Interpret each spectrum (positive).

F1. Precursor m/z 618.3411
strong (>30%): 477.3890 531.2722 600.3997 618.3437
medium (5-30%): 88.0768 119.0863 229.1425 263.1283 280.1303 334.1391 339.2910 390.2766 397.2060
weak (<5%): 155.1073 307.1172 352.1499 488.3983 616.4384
Small ions: 119.0863 C9H11+, 88.0768 C4H10NO+. Retention 3.0 min.

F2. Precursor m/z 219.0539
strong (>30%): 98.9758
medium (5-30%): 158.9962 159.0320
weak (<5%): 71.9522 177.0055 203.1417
Likely metal adduct ion. Estimated probability 0.60. Retention 3.3 min.

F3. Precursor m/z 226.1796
strong (>30%): 95.0858 [C7H11+] 173.1318 [C13H17+] 208.1691 [C13H22NO+] 209.1533 [C13H21O2+] 226.1792 [C13H24NO2+ (precursor)]
medium (5-30%): 55.0594 79.0579 81.0706 [C6H9+] 91.0556 [C7H7+] 93.0725 105.0669 107.0865 [C8H11+] 131.0844 147.1140 149.1350 163.1479 [C12H19+] 191.1384 191.1495
Ion C13H24NO2+, likely [M+H]+ of C13H23NO2; structure open. Estimated probability 0.79. Retention 3.4 min.

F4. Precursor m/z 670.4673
strong (>30%): 385.2933 [C22H41O5+] 519.3696 [C31H51O6+] 653.4391 [C40H61O7+] 670.4702 [C40H64NO7+ (precursor)]
medium (5-30%): 119.0856 [C9H11+] 239.2359 [C16H31O+] 501.3644
Tentative composition C40H64NO7+. Estimated probability 0.62. Retention 5.2 min.

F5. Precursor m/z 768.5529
strong (>30%): 625.5170
medium (5-30%): 339.2894 [C21H39O3+] 751.5256 [C43H76O8P+] 768.5509 [C43H79NO8P+ (precursor)]
A weak lead: PA 40:5, C43H75O8P, [M+NH4]+. Estimated probability 0.53. Retention 5.9 min.

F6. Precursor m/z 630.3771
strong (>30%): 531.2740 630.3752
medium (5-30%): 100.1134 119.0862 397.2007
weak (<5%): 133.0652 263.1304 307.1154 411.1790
Ranked ion formulas (unconfirmed): C32H57NO9P+ (score 0.18, explains 89%). Small ions: 119.0862 C9H11+, 100.1134 C6H14N+. Retention 3.0 min.

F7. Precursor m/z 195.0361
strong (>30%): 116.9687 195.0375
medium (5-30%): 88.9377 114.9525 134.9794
Likely inorganic or metal-containing ion. Estimated probability 0.80. Retention 5.3 min.

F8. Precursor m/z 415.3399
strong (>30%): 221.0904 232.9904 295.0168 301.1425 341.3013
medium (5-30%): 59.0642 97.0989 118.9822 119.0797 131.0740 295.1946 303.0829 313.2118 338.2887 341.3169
Tentative composition C24H47O5+. A better scan would help confirm this. Retention 4.2 min.

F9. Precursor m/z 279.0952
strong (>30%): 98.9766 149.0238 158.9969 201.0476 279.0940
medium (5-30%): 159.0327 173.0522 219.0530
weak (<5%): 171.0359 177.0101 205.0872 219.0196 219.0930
The ion is C18H16OP+. Some main peaks are unassigned, so the spectrum may be mixed. Retention 3.6 min.

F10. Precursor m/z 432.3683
strong (>30%): 131.0702 [C6H11O3+] 341.3071 [C21H41O3+] 415.3405 [C24H47O5+]
medium (5-30%): 57.0354 75.0479 116.9701 195.0320 196.0385 237.0835 238.0864 267.2648 385.3351 [C23H45O4+] 397.3344 [C24H45O4+] 415.2551 415.2748
weak (<5%): 133.0843 175.1515 177.1100
Tentative composition C24H50NO5+. Retention 4.2 min.

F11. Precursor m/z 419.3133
strong (>30%): 71.0870 149.0233 [C8H5O3+] 275.1658 [C17H23O3+] 419.3168 [C26H43O4+ (precursor)]
medium (5-30%): 57.0720 85.1025 [C6H13+] 127.1492 [C9H19+] 167.0344 [C8H7O4+] 293.1749 [C17H25O4+]
[M+H]+ of C26H42O4; probably Diisononyl phthalate, CC(C)CCCCCCOC(=O)c1ccccc1C(=O)OCCCCCCC(C)C or a near isomer. Estimated probability 0.76. Retention 4.8 min.
Chance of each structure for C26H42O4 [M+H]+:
Diisononyl phthalate, CC(C)CCCCCCOC(=O)c1ccccc1C(=O)OCCCCCCC(C)C, p=76%
Bis(3,5,5-trimethylhexyl) phthalate, CC(CCOC(=O)c1ccccc1C(=O)OCCC(C)CC(C)(C)C)CC(C)(C)C, p=8%
not listed, p=16%

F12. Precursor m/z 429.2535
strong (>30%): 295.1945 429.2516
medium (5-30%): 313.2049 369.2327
Ranked ion formulas (unconfirmed): C28H33N2O2+ (score 0.69, explains 85%); C19H43O6P2+ (score 0.22, explains 90%). The first would be C28H32N2O2 as [M+H]+. Losses from the precursor: C2H4O2 to 369.2327. Retention 2.9 min.

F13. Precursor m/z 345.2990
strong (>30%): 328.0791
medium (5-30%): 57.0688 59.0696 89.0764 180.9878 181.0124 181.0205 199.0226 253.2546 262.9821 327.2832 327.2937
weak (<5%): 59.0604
Tentative composition C20H41O4+. Some main peaks are unassigned, so the spectrum may be mixed. Retention 3.4 min.

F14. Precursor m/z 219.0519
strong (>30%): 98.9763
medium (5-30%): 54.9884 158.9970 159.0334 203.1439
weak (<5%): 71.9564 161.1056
Likely metal adduct ion. Estimated probability 0.60. Retention 4.0 min.

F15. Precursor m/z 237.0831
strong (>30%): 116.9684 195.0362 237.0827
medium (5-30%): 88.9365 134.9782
Probably not a sample metabolite as such: calcium adduct ion, CaC8H21O3S+. Estimated probability 0.93. Retention 4.3 min.

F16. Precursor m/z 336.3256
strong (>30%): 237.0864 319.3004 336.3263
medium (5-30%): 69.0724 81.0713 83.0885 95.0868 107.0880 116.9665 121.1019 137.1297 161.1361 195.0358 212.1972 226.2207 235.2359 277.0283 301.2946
The ion is C22H42NO+. A better scan would help confirm this. Retention 4.2 min.

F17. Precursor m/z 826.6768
strong (>30%): 646.6125 [C42H80NO3+] 664.6216 [C42H82NO4+] 791.6567 809.6663 826.6743 [C48H92NO9+ (precursor)]
medium (5-30%): 184.0741 264.2690 [C18H34N+] 611.5937 628.5999 629.6044 808.6617 [C48H90NO8+]
weak (<5%): 766.5088
A weak lead: HexCer 42:2;O3, C48H91NO9, [M+H]+. Estimated probability 0.60. Retention 7.7 min.

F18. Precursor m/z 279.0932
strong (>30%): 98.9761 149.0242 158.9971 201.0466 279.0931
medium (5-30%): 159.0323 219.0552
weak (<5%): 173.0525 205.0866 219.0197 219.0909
The ion is C18H16OP+. Some main peaks are unassigned, so the spectrum may be mixed. Retention 5.2 min.

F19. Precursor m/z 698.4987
strong (>30%): 681.4692 [C42H65O7+] 698.4969 [C42H68NO7+ (precursor)]
medium (5-30%): 119.0866 [C9H11+] 413.3256 [C24H45O5+] 547.3978 [C33H55O6+]
Tentative composition C42H68NO7+. Estimated probability 0.58. Retention 6.2 min.
Chance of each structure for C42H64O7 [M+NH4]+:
CCCCCCCCCCCCCCCCCC(=O)OCC(O)C1OC(c2ccc(C)c(C)c2)OC2COC(c3ccc(C)c(C)c3)OC21, p=14%
not listed, p=86%

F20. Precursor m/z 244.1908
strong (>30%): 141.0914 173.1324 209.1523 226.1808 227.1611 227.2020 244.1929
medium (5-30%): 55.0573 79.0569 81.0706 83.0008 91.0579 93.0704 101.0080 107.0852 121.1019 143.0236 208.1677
The ion is C13H26NO3+. Retention 3.1 min.

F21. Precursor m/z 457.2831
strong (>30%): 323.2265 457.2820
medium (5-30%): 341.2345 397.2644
Ranked ion formulas (unconfirmed): C30H37N2O2+ (score 0.33, explains 72%). Losses from the precursor: C2H4O2 to 397.2644. Retention 3.6 min.

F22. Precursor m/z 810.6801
strong (>30%): 630.6157 [C42H80NO2+] 792.6658
medium (5-30%): 262.2546 [C18H32N+] 264.2704 [C18H34N+] 612.6069 [C42H78NO+] 614.6229 [C42H80NO+] 648.6277 [C42H82NO3+] 810.6758 [C48H92NO8+ (precursor)]
weak (<5%): 280.2657 [C18H34NO+] 600.6081 [C41H78NO+]
The ion is C48H92NO8+. Estimated probability 1.00. Retention 8.1 min.

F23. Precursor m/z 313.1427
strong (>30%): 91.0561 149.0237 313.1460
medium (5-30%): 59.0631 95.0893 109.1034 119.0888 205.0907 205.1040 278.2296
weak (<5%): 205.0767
The ion is C19H21O4+. A better scan would help confirm this. Retention 4.6 min.

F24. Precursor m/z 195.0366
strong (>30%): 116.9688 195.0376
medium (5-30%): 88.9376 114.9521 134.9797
Likely inorganic or metal-containing ion. Estimated probability 0.80. Retention 4.3 min.

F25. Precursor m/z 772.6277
strong (>30%): 574.5531 [C38H72NO2+] 592.5635 [C38H74NO3+] 754.6141 772.6198
medium (5-30%): 184.0730 252.2685 [C17H34N+] 264.2680 [C18H34N+] 282.2793 [C18H36NO+] 328.3205 [C20H42NO2+] 562.5543 [C37H72NO2+] 576.5695 [C38H74NO2+] 610.5760 [C38H76NO4+]
The ion is C44H86NO9+. Likely class: Fatty Acyls. Estimated probability 1.00. Retention 7.3 min.

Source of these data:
Organism: Mus musculus
Sample metadata: time: 36 weeks of age; material: sciatic nerve; strain: BKS (C57BLKS/J); genotype: wild type; method: QTOF positive mode; treatment: high-fat diet (54% kcal lard)
Project: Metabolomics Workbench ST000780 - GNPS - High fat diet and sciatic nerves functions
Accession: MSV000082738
